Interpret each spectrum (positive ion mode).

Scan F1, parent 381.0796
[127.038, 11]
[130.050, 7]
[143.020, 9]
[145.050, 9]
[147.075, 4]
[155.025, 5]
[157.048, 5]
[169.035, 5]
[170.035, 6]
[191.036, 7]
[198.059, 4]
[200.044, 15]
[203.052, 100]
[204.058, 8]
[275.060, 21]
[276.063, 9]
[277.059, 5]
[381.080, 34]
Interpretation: Best ion formula, uncertain: C15H18NaO10+. This scan alone may not settle the call. RT 0.3 min.
Annotated peaks: 145.050: C6H9O4+; 157.048: C5H10NaO4+; 169.035: C4H9O7+; 203.052: C6H12NaO6+; 381.080: C15H18NaO10+ precursor

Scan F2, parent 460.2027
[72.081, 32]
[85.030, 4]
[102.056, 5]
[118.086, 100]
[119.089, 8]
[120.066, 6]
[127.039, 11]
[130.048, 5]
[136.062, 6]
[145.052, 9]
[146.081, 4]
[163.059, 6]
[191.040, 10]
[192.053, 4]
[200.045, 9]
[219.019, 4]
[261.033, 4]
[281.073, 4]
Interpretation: Small ions: 127.039 C6H7O3+, 120.066 C4H10NO3+, 118.086 C5H12NO2+, 102.056 C4H8NO2+, 72.081 C4H10N+. RT 0.3 min.

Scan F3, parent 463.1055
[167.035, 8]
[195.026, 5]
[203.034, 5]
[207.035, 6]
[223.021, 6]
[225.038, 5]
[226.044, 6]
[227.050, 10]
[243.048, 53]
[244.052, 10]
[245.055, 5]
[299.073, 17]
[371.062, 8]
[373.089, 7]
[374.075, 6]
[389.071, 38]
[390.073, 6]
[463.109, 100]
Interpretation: Best ion formula, uncertain: C16H24NaO14+. RT 0.5 min.
Annotated peaks: 167.035: C8H7O4+; 203.034: C11H7O4+; 223.021: C8H8NaO6+; 225.038: C8H10NaO6+; 243.048: C8H12NaO7+; 299.073: C11H16NaO8+; 371.062: C15H15O11+ (loss of CH9NaO3); 463.109: C16H24NaO14+ precursor

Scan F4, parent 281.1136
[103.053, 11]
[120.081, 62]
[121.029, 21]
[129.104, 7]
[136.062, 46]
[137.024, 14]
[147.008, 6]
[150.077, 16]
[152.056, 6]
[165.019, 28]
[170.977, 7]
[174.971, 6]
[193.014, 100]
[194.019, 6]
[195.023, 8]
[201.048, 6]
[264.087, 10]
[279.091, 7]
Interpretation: Best ion formula, uncertain: C13H17N2O5+. RT 0.5 min.
Possible structures for C13H16N2O5 [M+H]+ (probability): H-phe-asp-oh, NC(Cc1ccccc1)C(=O)NC(CC(=O)O)C(=O)O (29%); Asp-Phe, NC(CC(=O)O)C(=O)NC(Cc1ccccc1)C(=O)O (7%); NCCCCNC(=O)c1cc(C(=O)O)cc(C(=O)O)c1 (in silico) (7%); none of these (57%)
Annotated peaks: 120.081: C8H10N+; 121.029: C7H5O2+; 137.024: C7H5O3+; 150.077: C5H12NO4+; 152.056: C4H10NO5+; 165.019: C8H5O4+; 193.014: C9H5O5+ (loss of C4H12N2); 264.087: C13H14NO5+ (loss of NH3)

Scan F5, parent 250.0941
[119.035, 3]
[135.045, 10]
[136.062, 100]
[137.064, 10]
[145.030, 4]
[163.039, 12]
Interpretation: No annotation. RT 0.6 min.

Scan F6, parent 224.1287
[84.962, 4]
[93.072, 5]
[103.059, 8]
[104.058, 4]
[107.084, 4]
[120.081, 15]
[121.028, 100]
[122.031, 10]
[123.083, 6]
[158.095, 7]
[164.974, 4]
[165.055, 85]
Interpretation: Likely formula C12H18NO3 ([M]+, ion C12H18NO3+). RT 0.7 min.
Possible structures for C12H18NO3 [M]+ (probability): 4-Hydroxybenzoylcholine, C[N+](C)(C)CCOC(=O)c1ccc(O)cc1 (30%); none of these (70%)
Annotated peaks: 120.081: C8H10N+; 121.028: C7H5O2+; 165.055: C9H9O3+ (loss of C3H9N)

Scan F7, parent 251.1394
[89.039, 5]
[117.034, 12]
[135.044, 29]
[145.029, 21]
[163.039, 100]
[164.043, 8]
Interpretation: Likely Caffeoyl putrescin, NCCCCNC(=O)C=Cc1ccc(O)c(O)c1 (C13H18N2O3, [M+H]+). Class: Cinnamic acids and derivatives. RT 0.9 min.
Possible structures for C13H18N2O3 [M+H]+ (probability): Caffeoyl putrescin, NCCCCNC(=O)C=Cc1ccc(O)c(O)c1 (88%); none of these (12%)
Annotated peaks: 89.039: C7H5+; 117.034: C8H5O+; 135.044: C8H7O2+ (piece *C=Cc1ccc(O)c(O)c1); 163.039: C9H7O3+ caffeoyl acylium

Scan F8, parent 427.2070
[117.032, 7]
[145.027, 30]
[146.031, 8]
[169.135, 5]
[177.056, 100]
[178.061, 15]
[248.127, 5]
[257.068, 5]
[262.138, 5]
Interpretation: Unknown. RT 0.9 min.

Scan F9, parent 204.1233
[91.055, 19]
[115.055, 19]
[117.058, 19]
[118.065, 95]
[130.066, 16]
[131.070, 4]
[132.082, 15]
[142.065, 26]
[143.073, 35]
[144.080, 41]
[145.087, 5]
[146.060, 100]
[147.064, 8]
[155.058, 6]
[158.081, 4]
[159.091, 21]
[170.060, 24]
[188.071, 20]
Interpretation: Best ion formula, uncertain: C9H18NO4+. The call may need more than this one scan. Some main peaks are unassigned, so the spectrum may be mixed. RT 0.9 min.

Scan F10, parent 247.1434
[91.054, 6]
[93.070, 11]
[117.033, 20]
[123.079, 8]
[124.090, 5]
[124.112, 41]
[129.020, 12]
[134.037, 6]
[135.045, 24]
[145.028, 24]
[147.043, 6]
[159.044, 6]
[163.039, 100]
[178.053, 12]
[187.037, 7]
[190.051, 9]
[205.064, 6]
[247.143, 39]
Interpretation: Small ions: 124.112 C8H14N+, 93.070 C7H9+, 91.054 C7H7+. RT 0.9 min.

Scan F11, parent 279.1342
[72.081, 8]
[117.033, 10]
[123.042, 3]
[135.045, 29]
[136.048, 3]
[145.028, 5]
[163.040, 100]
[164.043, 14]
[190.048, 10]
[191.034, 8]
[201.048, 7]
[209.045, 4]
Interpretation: Candidate ion formulas, none certain: C14H19N2O4+ (score 0.89, explains 69%). Top candidate: [M+H]+ of C14H18N2O4. If C14H19N2O4+: fragment formulas: 191.034 C10H7O4+, 163.040 C9H7O3+, 145.028 C9H5O2+, 135.045 C8H7O2+, 117.033 C8H5O+, 72.081 C4H10N+. RT 1.3 min.

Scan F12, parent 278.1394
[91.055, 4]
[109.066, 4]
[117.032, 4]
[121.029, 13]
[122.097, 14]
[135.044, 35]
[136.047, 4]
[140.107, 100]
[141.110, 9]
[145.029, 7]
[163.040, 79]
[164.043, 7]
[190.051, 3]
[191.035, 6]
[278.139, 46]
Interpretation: Candidate ion formulas, none certain: C15H20NO4+ (score 0.77, explains 66%). If C15H20NO4+: main product ions: 191.035 C10H7O4+, 163.040 C9H7O3+, 145.029 C9H5O2+, 135.044 C8H7O2+, 121.029 C7H5O2+, 109.066 C7H9O+, 91.055 C7H7+. RT 1.5 min.

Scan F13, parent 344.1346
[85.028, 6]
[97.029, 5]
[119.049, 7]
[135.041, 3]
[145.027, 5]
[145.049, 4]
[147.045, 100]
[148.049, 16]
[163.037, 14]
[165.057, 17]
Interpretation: Tentatively Coumaroyl Hexoside, O=C(C=Cc1ccc(O)cc1)OC1OC(CO)C(O)C(O)C1O or a related isomer (C15H18O8, [M+NH4]+). RT 2.0 min.
Possible structures for C15H18O8 [M+NH4]+ (probability): Coumaroyl Hexoside, O=C(C=Cc1ccc(O)cc1)OC1OC(CO)C(O)C(O)C1O (56%); O=C(C=Cc1ccccc1O)OC1OC(CO)C(O)C(O)C1O (5%); O=C(C=Cc1ccc(O)cc1)OCC1OC(O)C(O)C(O)C1O (4%); O=C(O)C=Cc1ccc(OC2OC(CO)C(O)C(O)C2O)cc1 (4%); none of these (31%)
Annotated peaks: 85.028: C4H5O2+; 97.029: C5H5O2+; 119.049: C8H7O+; 147.045: C9H7O2+

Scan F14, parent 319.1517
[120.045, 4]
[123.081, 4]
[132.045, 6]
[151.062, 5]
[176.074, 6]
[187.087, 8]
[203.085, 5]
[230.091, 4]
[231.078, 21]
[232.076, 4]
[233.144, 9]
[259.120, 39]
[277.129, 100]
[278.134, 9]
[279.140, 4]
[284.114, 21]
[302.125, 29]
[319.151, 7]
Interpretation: Best ion formula, uncertain: C14H19N6O3+. RT 2.5 min.
Annotated peaks: 120.045: C7H6NO+; 123.081: C8H11O+; 132.045: C8H6NO+; 151.062: C6H7N4O+; 187.087: C11H11N2O+; 259.120: C13H15N4O2+ (loss of CH4N2O); 277.129: C13H17N4O3+ (loss of CH2N2); 284.114: C14H14N5O2+ (loss of H2O + NH3); 302.125: C14H16N5O3+ (loss of NH3); 319.151: C14H19N6O3+ precursor

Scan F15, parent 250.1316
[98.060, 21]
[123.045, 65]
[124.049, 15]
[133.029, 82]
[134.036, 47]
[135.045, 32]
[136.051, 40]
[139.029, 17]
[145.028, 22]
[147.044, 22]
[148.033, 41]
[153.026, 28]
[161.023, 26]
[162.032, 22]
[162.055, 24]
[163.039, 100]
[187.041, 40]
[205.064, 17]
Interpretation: Small ions: 98.060 C5H8NO+. RT 2.8 min.

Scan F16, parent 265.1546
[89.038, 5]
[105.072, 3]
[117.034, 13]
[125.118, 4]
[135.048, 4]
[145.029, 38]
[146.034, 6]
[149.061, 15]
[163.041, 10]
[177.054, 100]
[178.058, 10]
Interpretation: Tentatively Feruloylputrescine, COc1cc(C=CC(=O)NCCCCN)ccc1O (C14H20N2O3, [M+H]+). Class: Cinnamic acids and derivatives. RT 2.9 min.
Possible structures for C14H20N2O3 [M+H]+ (probability): Feruloylputrescine, COc1cc(C=CC(=O)NCCCCN)ccc1O (61%); none of these (39%)
Annotated peaks: 89.038: C7H5+; 117.034: C8H5O+; 145.029: C9H5O2+; 149.061: C9H9O2+; 177.054: C10H9O3+ (loss of C4H12N2)

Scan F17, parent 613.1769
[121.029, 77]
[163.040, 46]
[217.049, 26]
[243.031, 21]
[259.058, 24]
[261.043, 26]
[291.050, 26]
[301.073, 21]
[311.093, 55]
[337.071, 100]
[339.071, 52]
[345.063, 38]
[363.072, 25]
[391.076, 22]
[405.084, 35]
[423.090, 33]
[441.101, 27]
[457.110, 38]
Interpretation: Tentatively O=C(CC(=O)c1c(O)c(C2OC(CO)C(O)C(O)C2O)c(O)c(C2OC(CO)C(O)C(O)C2O)c1O)c1ccc(O)cc1 or a related isomer (C27H32O16, [M+H]+). RT 3.0 min.
Possible structures for C27H32O16 [M+H]+ (probability): O=C(CC(=O)c1c(O)c(C2OC(CO)C(O)C(O)C2O)c(O)c(C2OC(CO)C(O)C(O)C2O)c1O)c1ccc(O)cc1 (41%); O=C1CC(O)(c2ccc(O)cc2)Oc2c1c(O)c(C1OC(CO)C(O)C(O)C1O)c(O)c2C1OC(CO)C(O)C(O)C1O (14%); none of these (45%)
Annotated peaks: 121.029: C7H5O2+; 163.040: C9H7O3+; 291.050: C14H11O7+; 311.093: C18H15O5+; 337.071: C19H13O6+; 339.071: C15H15O9+; 345.063: C17H13O8+; 363.072: C17H15O9+; 405.084: C19H17O10+

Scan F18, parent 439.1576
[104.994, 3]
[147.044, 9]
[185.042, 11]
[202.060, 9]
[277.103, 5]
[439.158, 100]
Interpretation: Likely formula C19H28O10 ([M+Na]+, ion C19H28NaO10+). This scan alone may not settle the call. RT 3.0 min.
Annotated peaks: 147.044: C9H7O2+; 185.042: C6H10NaO5+; 202.060: C10H11NaO3+•; 439.158: C19H28NaO10+ precursor

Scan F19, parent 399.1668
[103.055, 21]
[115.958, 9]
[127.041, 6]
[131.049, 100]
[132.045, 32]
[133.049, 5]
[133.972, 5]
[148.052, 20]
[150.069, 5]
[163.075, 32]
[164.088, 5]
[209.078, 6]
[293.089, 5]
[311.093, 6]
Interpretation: Likely formula C19H26O9 ([M+H]+, ion C19H27O9+). RT 3.0 min.
Annotated peaks: 103.055: C8H7+; 131.049: C9H7O+; 148.052: C9H8O2+•; 163.075: C10H11O2+; 311.093: C18H15O5+ (loss of CH12O4)

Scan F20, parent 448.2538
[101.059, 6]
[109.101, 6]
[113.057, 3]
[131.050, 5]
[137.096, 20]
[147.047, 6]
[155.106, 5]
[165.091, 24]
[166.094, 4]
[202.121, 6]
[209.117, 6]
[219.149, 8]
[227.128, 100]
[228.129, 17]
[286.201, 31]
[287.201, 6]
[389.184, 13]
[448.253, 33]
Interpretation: Mass differences fit C6H10O5 to 286.201. Small ions: 109.101 C8H13+. RT 3.3 min.

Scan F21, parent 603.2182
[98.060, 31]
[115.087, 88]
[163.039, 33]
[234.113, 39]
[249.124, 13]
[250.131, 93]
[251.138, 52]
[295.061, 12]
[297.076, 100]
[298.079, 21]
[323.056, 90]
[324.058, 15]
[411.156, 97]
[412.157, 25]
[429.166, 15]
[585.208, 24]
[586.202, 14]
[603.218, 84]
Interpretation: Best ion formula, uncertain: C29H35N2O12+. RT 3.3 min.
Annotated peaks: 98.060: C5H8NO+; 115.087: C5H11N2O+; 163.039: C9H7O3+; 234.113: C13H16NO3+; 249.124: C13H17N2O3+; 250.131: C13H18N2O3+•; 295.061: C17H11O5+; 297.076: C17H13O5+; 323.056: C18H11O6+; 411.156: C22H23N2O6+; 429.166: C22H25N2O7+; 585.208: C29H33N2O11+ (loss of H2O); 603.218: C29H35N2O12+ precursor

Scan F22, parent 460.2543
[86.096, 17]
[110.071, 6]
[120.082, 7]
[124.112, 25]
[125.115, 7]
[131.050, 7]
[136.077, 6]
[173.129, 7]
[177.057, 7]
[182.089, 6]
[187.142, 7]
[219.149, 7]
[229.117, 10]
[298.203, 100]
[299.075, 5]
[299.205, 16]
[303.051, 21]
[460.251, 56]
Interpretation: Mass differences fit C6H10O5 to 298.203. Small ions: 124.112 C8H14N+, 86.096 C5H12N+. RT 3.4 min.

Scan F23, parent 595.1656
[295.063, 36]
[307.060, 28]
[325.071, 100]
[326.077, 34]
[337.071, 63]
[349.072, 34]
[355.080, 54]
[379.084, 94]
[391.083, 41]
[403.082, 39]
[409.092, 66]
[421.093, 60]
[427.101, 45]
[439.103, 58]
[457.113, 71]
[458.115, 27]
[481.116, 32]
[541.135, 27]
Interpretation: Ion formula C27H31O15+; adduct and structure open. RT 3.4 min.

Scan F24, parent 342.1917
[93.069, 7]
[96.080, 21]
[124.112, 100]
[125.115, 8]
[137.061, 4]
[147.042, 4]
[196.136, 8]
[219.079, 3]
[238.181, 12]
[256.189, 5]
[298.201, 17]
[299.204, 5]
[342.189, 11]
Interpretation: Best ion formula, uncertain: C17H28NO6+. RT 3.5 min.
Annotated peaks: 93.069: C7H9+; 96.080: C6H10N+; 124.112: C8H14N+; 137.061: C8H9O2+; 238.181: C14H24NO2+; 298.201: C16H28NO4+ (loss of CO2); 342.189: C17H28NO6+ precursor

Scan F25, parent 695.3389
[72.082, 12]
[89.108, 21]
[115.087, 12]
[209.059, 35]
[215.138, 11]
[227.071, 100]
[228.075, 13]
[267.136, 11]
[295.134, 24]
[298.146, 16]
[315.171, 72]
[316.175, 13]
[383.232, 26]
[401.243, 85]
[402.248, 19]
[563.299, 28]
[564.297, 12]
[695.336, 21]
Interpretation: Small ions: 115.087 C5H11N2O+, 89.108 C4H13N2+. RT 3.5 min.

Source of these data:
Organism listed for the study: Homo sapiens
MS platform: maXis
Preparation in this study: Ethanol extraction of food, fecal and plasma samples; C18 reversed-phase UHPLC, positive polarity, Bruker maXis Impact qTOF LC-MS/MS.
Sample metadata: extract: ethanol; method: C18 RP-UHPLC, positive polarity, Bruker maXis Impact; material: green.pepper
Title: CIAO C18-LC-MS/MS Positive Polarity
